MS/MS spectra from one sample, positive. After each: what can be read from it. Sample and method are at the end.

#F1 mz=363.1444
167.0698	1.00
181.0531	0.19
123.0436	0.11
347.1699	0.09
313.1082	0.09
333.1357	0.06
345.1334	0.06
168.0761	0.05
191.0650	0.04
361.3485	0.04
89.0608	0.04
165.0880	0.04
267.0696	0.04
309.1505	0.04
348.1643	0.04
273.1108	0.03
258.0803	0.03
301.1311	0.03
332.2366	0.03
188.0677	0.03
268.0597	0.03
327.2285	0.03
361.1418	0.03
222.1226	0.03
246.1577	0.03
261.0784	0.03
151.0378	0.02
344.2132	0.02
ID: Likely formula C19H22O7 ([M+H]+, ion C19H23O7+). Confidence 0.80. tR 116 s.
Fragment ions: 123.0436 C7H7O2+ | 167.0698 C9H11O3+ | 345.1334 C19H21O6+ (loss of H2O)

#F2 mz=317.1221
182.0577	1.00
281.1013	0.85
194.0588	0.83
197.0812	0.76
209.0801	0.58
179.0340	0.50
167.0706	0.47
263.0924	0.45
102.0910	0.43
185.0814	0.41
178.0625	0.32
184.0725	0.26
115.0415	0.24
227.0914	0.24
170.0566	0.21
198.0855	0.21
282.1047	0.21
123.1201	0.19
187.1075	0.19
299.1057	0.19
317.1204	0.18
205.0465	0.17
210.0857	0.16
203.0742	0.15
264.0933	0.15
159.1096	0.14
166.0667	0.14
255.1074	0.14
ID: Best ion formula, uncertain: C14H21O8+. tR 116 s.

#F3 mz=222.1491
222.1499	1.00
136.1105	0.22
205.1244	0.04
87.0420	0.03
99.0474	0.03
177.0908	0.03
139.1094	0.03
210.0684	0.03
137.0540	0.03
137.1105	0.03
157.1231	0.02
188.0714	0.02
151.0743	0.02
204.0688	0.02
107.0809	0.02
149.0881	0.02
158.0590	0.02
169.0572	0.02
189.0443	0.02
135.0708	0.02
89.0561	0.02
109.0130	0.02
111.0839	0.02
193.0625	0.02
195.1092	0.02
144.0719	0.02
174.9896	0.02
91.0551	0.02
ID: Losses from the precursor: C2H7N to 177.0908. tR 116 s.
